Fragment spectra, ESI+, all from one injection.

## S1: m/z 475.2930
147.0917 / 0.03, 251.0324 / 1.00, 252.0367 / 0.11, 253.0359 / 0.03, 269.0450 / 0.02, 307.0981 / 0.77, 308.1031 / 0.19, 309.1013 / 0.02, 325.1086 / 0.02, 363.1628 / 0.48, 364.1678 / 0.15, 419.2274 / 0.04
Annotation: Tentative composition C26H35N8O+. Another ion of the same compound would help confirm this. Some main peaks are unassigned, so the spectrum may be mixed. Retention time: 353 s.

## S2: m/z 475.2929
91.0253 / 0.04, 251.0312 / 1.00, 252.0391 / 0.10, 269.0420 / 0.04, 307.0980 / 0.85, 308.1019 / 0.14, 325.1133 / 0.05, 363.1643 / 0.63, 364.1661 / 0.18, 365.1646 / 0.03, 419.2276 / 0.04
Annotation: Tentative composition C26H35N8O+. Another ion of the same compound would help confirm this. Some main peaks are unassigned, so the spectrum may be mixed. Retention time: 354 s.

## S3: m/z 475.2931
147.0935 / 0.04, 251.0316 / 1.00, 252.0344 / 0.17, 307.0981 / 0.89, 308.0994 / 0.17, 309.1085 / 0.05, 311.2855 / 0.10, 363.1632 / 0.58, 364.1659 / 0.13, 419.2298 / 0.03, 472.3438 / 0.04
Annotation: Tentative composition C26H35N8O+. Another ion of the same compound would help confirm this. Some main peaks are unassigned, so the spectrum may be mixed. Retention time: 356 s.

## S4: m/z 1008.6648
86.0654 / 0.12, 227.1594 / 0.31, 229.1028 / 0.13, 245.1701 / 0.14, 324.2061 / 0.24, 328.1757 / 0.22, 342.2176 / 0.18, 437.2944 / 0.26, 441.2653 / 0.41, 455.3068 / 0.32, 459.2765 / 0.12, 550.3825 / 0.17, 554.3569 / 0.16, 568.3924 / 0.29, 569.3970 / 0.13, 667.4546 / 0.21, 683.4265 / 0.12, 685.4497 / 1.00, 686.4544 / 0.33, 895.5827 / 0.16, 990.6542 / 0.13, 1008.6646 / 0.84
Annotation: Losses from the precursor: H2O to 990.6542. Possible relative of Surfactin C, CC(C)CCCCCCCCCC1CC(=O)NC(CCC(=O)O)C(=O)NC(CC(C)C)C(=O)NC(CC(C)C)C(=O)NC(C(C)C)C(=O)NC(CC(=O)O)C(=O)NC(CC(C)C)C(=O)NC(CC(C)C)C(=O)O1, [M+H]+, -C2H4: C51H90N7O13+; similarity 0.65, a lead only. Retention time: 359 s.

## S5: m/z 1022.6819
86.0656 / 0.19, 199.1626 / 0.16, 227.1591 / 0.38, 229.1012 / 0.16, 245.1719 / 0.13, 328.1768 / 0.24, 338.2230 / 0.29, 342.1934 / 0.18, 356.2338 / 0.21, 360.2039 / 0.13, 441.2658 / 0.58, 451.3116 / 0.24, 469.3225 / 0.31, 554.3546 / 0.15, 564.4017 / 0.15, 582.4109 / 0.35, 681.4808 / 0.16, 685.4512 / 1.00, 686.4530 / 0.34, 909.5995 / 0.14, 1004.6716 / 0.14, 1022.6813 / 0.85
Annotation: Losses from the precursor: H2O to 1004.6716. Retention time: 370 s.

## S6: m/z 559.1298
223.0462 / 0.07 <C6H9ClN6Na+>, 225.0274 / 0.15 <C10H6N2NaO3+>, 227.0222 / 0.04, 284.9975 / 0.07, 285.9960 / 0.04, 286.9971 / 0.11, 299.0461 / 0.06, 300.0500 / 0.08, 301.0508 / 0.08, 356.0621 / 0.09 <C18H15ClN3OS+>, 357.0578 / 0.13, 559.1292 / 1.00 <C26H25ClN6NaO3S+ precursor>
Annotation: Tentative composition C26H25ClN6NaO3S+. A better scan would help confirm this. Retention time: 374 s.
Structure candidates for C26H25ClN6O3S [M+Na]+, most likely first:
  N#CCCN(C1CCCC1)S(=O)(=O)c1ccc(Nc2ncc3c(n2)-c2ccc(Cl)cc2NC(=O)C3)cc1 8%
  [C-]#[N+]CCN(C1CCCC1)S(=O)(=O)c1ccc(Nc2ncc3c(n2)-c2ccc(Cl)cc2NC(=O)C3)cc1 3%
  something else 89%

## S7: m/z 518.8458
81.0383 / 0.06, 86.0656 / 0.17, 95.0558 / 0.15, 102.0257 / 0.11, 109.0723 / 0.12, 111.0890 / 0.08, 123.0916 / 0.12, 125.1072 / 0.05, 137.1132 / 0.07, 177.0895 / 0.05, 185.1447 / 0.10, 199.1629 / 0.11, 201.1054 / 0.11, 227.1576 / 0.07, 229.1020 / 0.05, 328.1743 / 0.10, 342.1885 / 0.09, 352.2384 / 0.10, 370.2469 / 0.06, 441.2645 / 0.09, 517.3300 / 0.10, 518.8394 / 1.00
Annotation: Small ions: 125.1072 C7H13N2+, 123.0916 C7H11N2+. Retention time: 377 s.

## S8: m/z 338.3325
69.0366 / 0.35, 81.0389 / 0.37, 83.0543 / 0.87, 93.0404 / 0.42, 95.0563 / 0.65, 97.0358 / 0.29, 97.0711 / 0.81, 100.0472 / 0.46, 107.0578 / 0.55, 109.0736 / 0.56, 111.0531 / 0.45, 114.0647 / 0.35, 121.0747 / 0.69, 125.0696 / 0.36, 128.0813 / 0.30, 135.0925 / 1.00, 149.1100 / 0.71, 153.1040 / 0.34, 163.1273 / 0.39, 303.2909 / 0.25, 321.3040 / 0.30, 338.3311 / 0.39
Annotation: Small ions: 128.0813 C5H10N3O+. Retention time: 409 s.

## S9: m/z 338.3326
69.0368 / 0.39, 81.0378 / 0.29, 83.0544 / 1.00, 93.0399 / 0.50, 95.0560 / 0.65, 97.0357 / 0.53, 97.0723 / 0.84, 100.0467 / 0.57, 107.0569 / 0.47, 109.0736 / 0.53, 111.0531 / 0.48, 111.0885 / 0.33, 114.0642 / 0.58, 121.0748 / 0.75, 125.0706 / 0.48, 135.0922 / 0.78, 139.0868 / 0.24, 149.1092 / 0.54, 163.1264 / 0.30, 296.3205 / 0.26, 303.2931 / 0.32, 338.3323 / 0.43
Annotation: Losses from the precursor: C2H2O to 296.3205. Small ions: 135.0922 C8H11N2+, 125.0706 C6H9N2O+. Retention time: 411 s.

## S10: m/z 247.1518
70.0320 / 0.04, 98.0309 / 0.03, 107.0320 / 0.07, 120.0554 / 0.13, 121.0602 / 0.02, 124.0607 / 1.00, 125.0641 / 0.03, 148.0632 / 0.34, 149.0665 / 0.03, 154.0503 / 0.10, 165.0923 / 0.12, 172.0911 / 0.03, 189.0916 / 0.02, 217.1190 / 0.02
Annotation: Unassigned. Retention time: 411 s.

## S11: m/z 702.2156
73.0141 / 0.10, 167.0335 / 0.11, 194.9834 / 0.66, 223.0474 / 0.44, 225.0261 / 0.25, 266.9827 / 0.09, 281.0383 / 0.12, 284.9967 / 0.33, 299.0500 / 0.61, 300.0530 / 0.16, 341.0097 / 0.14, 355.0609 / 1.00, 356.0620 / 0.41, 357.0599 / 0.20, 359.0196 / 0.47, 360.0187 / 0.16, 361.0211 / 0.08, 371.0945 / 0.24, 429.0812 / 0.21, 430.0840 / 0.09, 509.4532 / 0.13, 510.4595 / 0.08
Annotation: No annotation. Retention time: 416 s.

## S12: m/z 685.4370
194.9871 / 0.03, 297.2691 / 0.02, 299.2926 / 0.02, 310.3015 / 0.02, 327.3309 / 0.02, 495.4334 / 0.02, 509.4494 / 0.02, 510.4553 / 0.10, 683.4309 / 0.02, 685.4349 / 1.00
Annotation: Tentative composition C37H67O7P2+. A better scan would help confirm this. Retention time: 432 s.

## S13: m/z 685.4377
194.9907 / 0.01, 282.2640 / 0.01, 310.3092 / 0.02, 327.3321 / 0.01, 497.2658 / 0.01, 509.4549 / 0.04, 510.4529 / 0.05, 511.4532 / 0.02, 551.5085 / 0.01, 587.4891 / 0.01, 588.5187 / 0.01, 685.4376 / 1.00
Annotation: Tentative composition C37H67O7P2+. A better scan would help confirm this. Retention time: 436 s.

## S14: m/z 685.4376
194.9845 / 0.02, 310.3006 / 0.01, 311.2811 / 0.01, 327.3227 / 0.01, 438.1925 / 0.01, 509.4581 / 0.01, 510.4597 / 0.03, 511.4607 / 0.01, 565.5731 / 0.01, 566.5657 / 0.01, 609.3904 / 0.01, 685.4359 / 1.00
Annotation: Tentative composition C37H67O7P2+. A better scan would help confirm this. Retention time: 437 s.

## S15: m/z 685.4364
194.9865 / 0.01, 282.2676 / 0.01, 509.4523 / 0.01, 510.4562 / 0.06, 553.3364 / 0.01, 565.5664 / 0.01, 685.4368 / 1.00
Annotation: Tentative composition C37H67O7P2+. A better scan would help confirm this. Retention time: 438 s.

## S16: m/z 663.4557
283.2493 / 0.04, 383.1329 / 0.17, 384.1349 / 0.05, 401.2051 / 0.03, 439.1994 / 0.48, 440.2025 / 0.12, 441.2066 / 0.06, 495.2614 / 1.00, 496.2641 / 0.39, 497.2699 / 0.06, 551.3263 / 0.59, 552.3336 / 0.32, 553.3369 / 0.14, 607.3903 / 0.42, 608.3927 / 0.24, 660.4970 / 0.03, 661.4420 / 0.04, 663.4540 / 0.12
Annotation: The ion is C42H64O4P+. A better scan would help confirm this. Retention time: 439 s.

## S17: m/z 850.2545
167.0346 / 0.11 <C8H7O4+>, 223.0471 / 0.19 <C10H9NO5+•>, 225.0248 / 0.14 <C6H9O9+>, 281.0379 / 0.11, 284.9950 / 0.24, 297.0705 / 0.10, 299.0500 / 0.42, 300.0513 / 0.14, 301.0467 / 0.10, 341.0056 / 0.11, 355.0605 / 1.00, 356.0615 / 0.36, 357.0579 / 0.32, 359.0194 / 0.53, 360.0218 / 0.16, 361.0179 / 0.07 <C16H9O10+>, 371.0914 / 0.33 <C23H15O5+>, 372.0962 / 0.10, 373.0850 / 0.10, 429.0831 / 0.26 <C21H17O10+>, 430.0868 / 0.12, 445.1184 / 0.12 <C15H25O15+>
Annotation: Tentative composition C42H44NO18+. Another ion of the same compound would help confirm this. Retention time: 455 s.

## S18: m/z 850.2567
223.0470 / 0.22 <C10H9NO5+•>, 225.0249 / 0.07 <C6H9O9+>, 281.0378 / 0.07, 284.9968 / 0.19 <C6H7NO12+•>, 297.0696 / 0.08, 299.0509 / 0.34, 300.0505 / 0.07 <C15H10NO6+>, 341.0069 / 0.06, 355.0610 / 1.00, 356.0608 / 0.32 <C14H14NO10+>, 357.0597 / 0.13 <C18H13O8+>, 358.0618 / 0.07 <C10H16NO13+>, 359.0203 / 0.37, 360.0210 / 0.10, 361.0179 / 0.06 <C16H9O10+>, 371.0919 / 0.26 <C23H15O5+>, 372.0935 / 0.11, 373.0828 / 0.08, 415.0294 / 0.05 <C19H11O11+>, 429.0841 / 0.19 <C24H15NO7+•>, 430.0828 / 0.08 <C13H20NO15+>, 445.1119 / 0.05 <C22H21O10+>
Annotation: Tentative composition C42H44NO18+. Another ion of the same compound would help confirm this. Retention time: 459 s.

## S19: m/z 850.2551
149.0223 / 0.06, 223.0469 / 0.21 <C10H9NO5+•>, 225.0274 / 0.10, 239.0790 / 0.09, 281.0378 / 0.10, 284.9981 / 0.20, 297.0707 / 0.08, 299.0502 / 0.47, 300.0510 / 0.08, 341.0102 / 0.07, 355.0616 / 1.00, 356.0626 / 0.37, 357.0581 / 0.23, 358.0588 / 0.06, 359.0207 / 0.37, 360.0200 / 0.12 <C12H10NO12+>, 371.0918 / 0.30 <C23H15O5+>, 372.0928 / 0.12, 373.0858 / 0.08, 429.0818 / 0.21 <C21H17O10+>, 430.0822 / 0.06, 445.1096 / 0.09
Annotation: Tentative composition C42H44NO18+. Another ion of the same compound would help confirm this. Retention time: 460 s.

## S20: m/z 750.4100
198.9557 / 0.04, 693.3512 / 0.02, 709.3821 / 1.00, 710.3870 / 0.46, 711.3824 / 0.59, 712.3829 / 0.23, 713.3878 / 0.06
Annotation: Ranked ion formulas (unconfirmed): C34H67NNaO11P2+ (82% of fragment height). Retention time: 474 s.

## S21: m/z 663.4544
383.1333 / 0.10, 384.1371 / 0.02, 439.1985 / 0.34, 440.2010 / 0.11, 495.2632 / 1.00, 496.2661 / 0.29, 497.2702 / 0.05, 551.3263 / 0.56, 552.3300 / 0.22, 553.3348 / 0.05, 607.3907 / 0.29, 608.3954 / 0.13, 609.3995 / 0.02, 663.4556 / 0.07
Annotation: The ion is C42H64O4P+. A better scan would help confirm this. Retention time: 497 s.

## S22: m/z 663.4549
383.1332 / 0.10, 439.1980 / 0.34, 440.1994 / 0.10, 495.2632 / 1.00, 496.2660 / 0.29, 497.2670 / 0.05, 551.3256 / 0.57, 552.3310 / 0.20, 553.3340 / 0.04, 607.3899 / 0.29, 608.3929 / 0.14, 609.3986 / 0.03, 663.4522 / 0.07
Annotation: The ion is C42H64O4P+. A better scan would help confirm this. Retention time: 499 s.

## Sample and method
Organism: Staphylococcus sp.
Acquired on: impact HD
Study design: Bacterial and fungal isolates from healthy human skin were grown in TSB and their culture extracts profiled by LC-MS/MS. The dataset is a metabolomic resource of individual isolates, with internal QC runs and no designed comparison groups.
Material: culture extract of skin isolate
Medium: TSB
Setting: human skin isolate
Extract: SPE HLB, 100% MeOH elution
Study: Human Skin Microbiome Isolates
